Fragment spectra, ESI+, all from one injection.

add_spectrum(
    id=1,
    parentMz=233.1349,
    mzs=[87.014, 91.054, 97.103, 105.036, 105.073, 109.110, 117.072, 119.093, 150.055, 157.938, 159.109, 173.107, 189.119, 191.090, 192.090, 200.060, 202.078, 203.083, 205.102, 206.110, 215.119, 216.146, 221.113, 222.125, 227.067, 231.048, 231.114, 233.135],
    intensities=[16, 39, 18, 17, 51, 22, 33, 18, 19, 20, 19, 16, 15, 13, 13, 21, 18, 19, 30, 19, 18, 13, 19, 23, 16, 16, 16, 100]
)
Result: Possibly a dimer of the ion at 117.072. Losses from the precursor: C2H4 to 205.102, C3H6 to 191.090. Fragments with one fitting formula: 97.103 C7H13+. Formula: undetermined. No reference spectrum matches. RT 4.1 min.

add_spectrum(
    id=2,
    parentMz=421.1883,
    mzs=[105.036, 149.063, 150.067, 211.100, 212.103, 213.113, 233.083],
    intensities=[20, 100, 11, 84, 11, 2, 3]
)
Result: Composition C22H29O8+; not identified further. This ion alone may not settle the call. RT 3.2 min.

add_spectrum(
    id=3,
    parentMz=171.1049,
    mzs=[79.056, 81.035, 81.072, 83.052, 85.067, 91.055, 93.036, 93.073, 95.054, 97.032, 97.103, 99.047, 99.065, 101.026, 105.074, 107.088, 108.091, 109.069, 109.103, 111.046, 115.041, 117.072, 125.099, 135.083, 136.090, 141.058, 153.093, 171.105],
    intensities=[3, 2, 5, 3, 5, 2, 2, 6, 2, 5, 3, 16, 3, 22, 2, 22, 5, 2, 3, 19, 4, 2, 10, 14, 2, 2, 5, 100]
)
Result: Losses from the precursor: 2 H2O to 135.083, CH2O2 to 125.099, C4H8 to 115.041, CH2O2 + H2O to 107.088. Fragments with one fitting formula: 109.103 C8H13+, 107.088 C8H11+, 99.047 C5H7O2+, 97.103 C7H13+, 85.067 C5H9O+, 81.072 C6H9+, 81.035 C5H5O+, 79.056 C6H7+. Formula: undetermined. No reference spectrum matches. RT 4.0 min.

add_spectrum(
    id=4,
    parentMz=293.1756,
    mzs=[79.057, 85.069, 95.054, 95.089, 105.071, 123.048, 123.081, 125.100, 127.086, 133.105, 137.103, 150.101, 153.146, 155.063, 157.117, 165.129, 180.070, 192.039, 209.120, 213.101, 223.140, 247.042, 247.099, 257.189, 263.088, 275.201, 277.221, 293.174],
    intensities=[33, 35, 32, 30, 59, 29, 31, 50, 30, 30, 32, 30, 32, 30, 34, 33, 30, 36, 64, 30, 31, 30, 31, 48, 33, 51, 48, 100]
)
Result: Best ion formula, uncertain: C12H25N2O6+. The call may need more than this one scan. Some main peaks are unassigned, so the spectrum may be mixed. RT 3.8 min.

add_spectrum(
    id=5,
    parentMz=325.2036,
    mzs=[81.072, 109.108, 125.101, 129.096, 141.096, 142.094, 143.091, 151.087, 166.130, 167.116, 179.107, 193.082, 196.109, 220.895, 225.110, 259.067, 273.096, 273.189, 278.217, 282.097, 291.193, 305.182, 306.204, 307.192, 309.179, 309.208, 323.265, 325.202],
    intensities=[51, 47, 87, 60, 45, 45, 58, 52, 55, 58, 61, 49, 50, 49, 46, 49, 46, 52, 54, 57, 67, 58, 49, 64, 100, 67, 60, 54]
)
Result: Best ion formula, uncertain: C18H29O5+. This scan alone may not settle the call. Some main peaks are unassigned, so the spectrum may be mixed. RT 3.8 min.

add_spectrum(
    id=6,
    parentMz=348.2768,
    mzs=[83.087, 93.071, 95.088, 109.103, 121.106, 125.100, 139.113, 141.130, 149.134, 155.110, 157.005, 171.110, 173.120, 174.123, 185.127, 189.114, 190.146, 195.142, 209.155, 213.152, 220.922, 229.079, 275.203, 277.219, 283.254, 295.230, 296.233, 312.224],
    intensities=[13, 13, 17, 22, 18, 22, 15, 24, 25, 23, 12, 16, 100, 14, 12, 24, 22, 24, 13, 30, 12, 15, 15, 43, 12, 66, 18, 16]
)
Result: Best ion formula, uncertain: C18H38NO5+. RT 4.2 min.

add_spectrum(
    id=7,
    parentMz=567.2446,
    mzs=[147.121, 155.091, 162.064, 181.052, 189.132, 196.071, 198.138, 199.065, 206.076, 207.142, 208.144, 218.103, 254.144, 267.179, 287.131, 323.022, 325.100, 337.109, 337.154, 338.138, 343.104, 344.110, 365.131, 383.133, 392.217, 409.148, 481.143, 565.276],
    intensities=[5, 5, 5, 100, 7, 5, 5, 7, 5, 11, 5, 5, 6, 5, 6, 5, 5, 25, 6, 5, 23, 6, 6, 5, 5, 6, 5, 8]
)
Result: Best ion formula, uncertain: C28H39O12+. This scan alone may not settle the call. Confidence 0.78. RT 3.3 min.
Peak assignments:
  m/z 181.052 C9H9O4+
  m/z 267.179 C19H23O+
  m/z 287.131 C17H19O4+
  m/z 337.154 C14H25O9+
  m/z 343.104 C15H19O9+
  m/z 383.133 C18H23O9+
  m/z 481.143 C22H25O12+ (C6H14 lost)

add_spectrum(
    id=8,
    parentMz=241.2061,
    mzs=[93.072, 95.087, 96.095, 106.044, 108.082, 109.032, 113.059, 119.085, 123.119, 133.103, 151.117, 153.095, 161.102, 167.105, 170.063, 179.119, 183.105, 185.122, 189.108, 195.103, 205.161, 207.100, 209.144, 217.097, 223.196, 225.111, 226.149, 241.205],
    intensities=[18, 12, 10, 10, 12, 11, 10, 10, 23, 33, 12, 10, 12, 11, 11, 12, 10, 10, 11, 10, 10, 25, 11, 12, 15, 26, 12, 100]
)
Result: Losses from the precursor: H2O to 223.196. Fragments with one fitting formula: 108.082 C7H10N+. Formula: undetermined. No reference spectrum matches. RT 3.5 min.

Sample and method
Species: Homo sapiens
MS platform: maXis
Preparation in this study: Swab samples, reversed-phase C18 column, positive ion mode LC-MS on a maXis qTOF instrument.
Method: C18 column, positive mode, maXis
Material: skin swab, navel
Project: Surferbiome Morocco
